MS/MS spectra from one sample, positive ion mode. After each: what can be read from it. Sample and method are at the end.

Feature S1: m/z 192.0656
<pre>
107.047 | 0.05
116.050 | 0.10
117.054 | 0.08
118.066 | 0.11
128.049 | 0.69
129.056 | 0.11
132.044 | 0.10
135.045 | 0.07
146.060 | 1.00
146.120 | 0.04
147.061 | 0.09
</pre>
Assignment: [M+H]+ of C10H9NO3, probably (2-oxo-2,3-dihydro-1H-indol-3-yl)acetic acid, O=C(O)CC1C(O)=Nc2ccccc21. Class: Indoles and derivatives. tR 2.3 min.
Annotated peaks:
- 116.050 = C8H6N+
- 118.066 = C8H8N+
- 128.049 = C9H6N+
- 132.044 = C8H6NO+ from *C1C(O)=Nc2ccccc21
- 135.045 = C8H7O2+
- 146.060 = C9H8NO+
Candidates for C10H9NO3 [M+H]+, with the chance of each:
- (2-oxo-2,3-dihydro-1H-indol-3-yl)acetic acid, O=C(O)CC1C(O)=Nc2ccccc21 (86%)
- something else (14%)

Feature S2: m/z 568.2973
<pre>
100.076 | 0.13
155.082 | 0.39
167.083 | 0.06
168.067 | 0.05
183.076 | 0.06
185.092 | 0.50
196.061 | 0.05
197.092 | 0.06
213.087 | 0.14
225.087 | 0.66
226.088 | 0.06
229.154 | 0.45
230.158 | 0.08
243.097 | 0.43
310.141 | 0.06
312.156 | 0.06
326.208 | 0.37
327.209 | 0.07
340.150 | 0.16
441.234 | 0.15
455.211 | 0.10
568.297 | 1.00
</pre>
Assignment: Small ions: 155.082 C7H11N2O2+, 100.076 C5H10NO+. tR 2.8 min.

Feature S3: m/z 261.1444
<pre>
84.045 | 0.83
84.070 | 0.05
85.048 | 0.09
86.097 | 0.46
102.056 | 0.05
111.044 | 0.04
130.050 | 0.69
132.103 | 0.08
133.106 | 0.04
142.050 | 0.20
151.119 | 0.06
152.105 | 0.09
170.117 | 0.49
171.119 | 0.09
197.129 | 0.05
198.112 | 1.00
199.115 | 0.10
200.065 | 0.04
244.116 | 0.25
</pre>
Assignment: Likely gamma-Glutamylleucine, CC(C)CC(NC(=O)CCC(N)C(=O)O)C(=O)O or a close isomer (C11H20N2O5, [M+H]+). Class: Carboxylic acids and derivatives. tR 0.8 min.
Annotated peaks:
- 84.045 = C4H6NO+
- 86.097 = C5H12N+
- 102.056 = C4H8NO2+
- 111.044 = C6H7O2+
- 130.050 = C5H8NO3+
- 132.103 = C6H14NO2+
- 142.050 = C6H8NO3+
- 170.117 = C9H16NO2+
- 197.129 = C10H17N2O2+
- 198.112 = C10H16NO3+
Candidates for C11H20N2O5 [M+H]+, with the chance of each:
- gamma-Glutamylleucine, CC(C)CC(NC(=O)CCC(N)C(=O)O)C(=O)O (46%)
- gamma-Glu-Ile, CCC(C)C(NC(=O)CCC(N)C(=O)O)C(=O)O (5%)
- CC(C)CC(NC(CCC(N)=O)C(=O)O)C(=O)O (4%)
- Glu-Leu, CC(C)CC(NC(=O)C(N)CCC(=O)O)C(=O)O (3%)
- something else (42%)

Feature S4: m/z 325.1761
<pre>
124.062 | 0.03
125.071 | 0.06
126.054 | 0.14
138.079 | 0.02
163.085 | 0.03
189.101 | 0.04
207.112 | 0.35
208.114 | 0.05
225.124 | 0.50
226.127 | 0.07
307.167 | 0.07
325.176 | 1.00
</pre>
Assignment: C16H25N2O5+; most likely C16H24N2O5 as [M+H]+. No structure assigned. A better scan would help confirm this. tR 2.7 min.
Annotated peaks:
- 125.071 = C6H9N2O+
- 207.112 = C11H15N2O2+
- 225.124 = C11H17N2O3+
- 325.176 = precursor

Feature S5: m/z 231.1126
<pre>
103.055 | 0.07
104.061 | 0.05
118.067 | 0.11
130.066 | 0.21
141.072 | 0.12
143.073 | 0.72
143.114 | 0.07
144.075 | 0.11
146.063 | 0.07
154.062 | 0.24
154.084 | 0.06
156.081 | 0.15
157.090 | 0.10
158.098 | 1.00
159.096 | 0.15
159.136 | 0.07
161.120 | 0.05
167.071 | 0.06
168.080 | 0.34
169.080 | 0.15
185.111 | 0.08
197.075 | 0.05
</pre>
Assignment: The ion is C13H15N2O2+. A better scan would help confirm this. tR 1.7 min.

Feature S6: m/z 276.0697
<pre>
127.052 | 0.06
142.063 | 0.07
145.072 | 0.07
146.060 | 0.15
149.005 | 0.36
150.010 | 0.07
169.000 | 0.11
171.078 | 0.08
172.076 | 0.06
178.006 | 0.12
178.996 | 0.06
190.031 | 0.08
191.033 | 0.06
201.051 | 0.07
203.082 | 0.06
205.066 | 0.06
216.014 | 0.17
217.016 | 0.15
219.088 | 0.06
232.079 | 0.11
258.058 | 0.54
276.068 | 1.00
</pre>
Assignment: Ion formula probably C14H14NO3S+. A better scan would help confirm this. tR 1.1 min.
Annotated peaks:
- 146.060 = C9H8NO+
- 149.005 = C8H5OS+
- 172.076 = C11H10NO+
- 219.088 = C12H13NO3+•
- 232.079 = C13H14NOS+
- 258.058 = C14H12NO2S+
- 276.068 = precursor

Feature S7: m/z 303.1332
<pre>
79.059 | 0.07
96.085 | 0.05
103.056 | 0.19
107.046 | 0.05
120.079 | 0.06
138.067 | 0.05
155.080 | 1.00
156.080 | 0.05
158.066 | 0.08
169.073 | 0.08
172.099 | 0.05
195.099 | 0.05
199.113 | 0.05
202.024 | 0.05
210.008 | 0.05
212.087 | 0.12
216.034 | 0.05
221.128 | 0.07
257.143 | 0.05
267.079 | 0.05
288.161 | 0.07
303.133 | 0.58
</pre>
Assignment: Ion formula probably C16H19N2O4+. Much of the strong signal is not assigned to this ion. tR 2.4 min.

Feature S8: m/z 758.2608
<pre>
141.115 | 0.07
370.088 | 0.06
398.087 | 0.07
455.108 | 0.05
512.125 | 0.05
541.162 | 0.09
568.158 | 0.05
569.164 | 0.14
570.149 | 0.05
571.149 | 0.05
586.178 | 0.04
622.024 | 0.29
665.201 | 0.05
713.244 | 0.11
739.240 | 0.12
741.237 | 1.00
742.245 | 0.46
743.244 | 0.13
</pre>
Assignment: Losses from the precursor: NH3 to 741.237. tR 2.2 min.

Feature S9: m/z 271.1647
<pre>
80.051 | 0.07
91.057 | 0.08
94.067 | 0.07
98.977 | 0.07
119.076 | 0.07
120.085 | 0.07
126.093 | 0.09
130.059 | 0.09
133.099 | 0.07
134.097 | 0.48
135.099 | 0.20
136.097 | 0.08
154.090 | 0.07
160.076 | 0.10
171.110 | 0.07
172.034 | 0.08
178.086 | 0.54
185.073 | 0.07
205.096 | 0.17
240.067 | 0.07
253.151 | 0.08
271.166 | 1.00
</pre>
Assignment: Ion formula probably C13H23N2O4+. tR 1.7 min.

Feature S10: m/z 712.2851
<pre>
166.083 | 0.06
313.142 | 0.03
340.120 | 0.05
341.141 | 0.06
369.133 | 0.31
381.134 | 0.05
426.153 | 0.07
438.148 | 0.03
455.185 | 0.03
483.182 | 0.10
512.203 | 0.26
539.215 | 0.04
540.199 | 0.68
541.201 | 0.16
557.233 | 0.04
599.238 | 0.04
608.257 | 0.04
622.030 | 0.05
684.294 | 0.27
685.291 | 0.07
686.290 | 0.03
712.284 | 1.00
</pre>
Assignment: Ranked ion formulas (unconfirmed): C39H42N3O10+ (score 0.22, explains 89%). tR 1.3 min.

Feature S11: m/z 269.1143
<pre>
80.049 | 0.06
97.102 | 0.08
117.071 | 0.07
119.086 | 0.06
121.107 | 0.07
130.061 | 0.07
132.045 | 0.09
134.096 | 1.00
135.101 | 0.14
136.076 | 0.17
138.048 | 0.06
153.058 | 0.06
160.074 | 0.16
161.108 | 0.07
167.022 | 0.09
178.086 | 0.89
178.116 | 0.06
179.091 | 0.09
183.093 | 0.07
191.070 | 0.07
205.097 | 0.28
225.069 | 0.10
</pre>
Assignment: C12H17N2O5+; most likely C12H16N2O5 as [M+H]+. No structure assigned. Class: Carboxylic acids and derivatives. tR 1.8 min.
Annotated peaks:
- 80.049 = C5H6N+
- 97.102 = C7H13+
- 119.086 = C9H11+
- 132.045 = C8H6NO+
- 134.096 = C9H12N+
- 136.076 = C8H10NO+
- 161.108 = C10H13N2+
- 178.086 = C10H12NO2+
- 191.070 = C11H11O3+
- 205.097 = C11H13N2O2+
Candidates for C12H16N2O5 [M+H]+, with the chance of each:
- NC(CCCCn1c(C=O)ccc1C(=O)O)C(=O)O (in silico) (19%)
- something else (81%)

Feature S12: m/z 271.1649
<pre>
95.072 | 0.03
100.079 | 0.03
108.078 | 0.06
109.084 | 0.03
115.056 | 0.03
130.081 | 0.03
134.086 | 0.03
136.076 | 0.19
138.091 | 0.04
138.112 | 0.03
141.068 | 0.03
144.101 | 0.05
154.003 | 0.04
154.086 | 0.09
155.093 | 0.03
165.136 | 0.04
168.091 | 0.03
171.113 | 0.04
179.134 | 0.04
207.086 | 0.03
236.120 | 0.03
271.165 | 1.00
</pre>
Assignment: Ion formula probably C13H23N2O4+. A better scan would help confirm this. tR 1.6 min.

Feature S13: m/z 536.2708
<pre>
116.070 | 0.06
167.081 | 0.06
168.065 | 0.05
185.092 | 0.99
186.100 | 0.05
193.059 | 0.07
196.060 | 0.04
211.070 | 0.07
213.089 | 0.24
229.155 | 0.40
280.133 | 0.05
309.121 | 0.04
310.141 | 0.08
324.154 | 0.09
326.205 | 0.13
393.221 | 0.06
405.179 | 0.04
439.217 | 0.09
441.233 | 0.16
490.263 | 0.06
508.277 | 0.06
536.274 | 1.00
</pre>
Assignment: Ion formula probably C25H38N5O8+. A better scan would help confirm this. tR 3.0 min.
Annotated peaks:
- 116.070 = C5H10NO2+
- 167.081 = C8H11N2O2+
- 168.065 = C8H10NO3+
- 185.092 = C8H13N2O3+
- 196.060 = C9H10NO4+
- 213.089 = C12H11N3O+•
- 229.155 = C11H21N2O3+
- 280.133 = C18H18NO2+
- 439.217 = C20H31N4O7+
- 441.233 = C20H33N4O7+
- 508.277 = C24H38N5O7+
- 536.274 = precursor

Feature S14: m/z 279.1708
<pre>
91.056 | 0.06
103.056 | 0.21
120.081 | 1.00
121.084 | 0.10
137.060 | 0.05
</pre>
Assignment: C15H23N2O3+; most likely C15H22N2O3 as [M+H]+. No structure assigned. Class: Carboxylic acids and derivatives. A better scan would help confirm this. tR 2.6 min.
Annotated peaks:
- 120.081 = C8H10N+
- 137.060 = C8H9O2+

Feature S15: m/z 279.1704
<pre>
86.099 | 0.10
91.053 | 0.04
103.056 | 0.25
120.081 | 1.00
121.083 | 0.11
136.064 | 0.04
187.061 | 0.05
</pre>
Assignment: [M+H]+ of C15H22N2O3; a weak lead is Phenylalanylisoleucine, CCC(C)C(NC(=O)C(N)Cc1ccccc1)C(=O)O or something close to it. Class: Carboxylic acids and derivatives. A better scan would help confirm this. tR 2.9 min.
Annotated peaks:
- 91.053 = C7H7+
- 120.081 = C8H10N+

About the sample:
Sample origin: Mus musculus
Acquired on: impact
Health: healthy
Extract: methanol-water (1:1)
Method: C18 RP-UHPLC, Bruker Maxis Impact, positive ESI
Material: caecum tissue
Project: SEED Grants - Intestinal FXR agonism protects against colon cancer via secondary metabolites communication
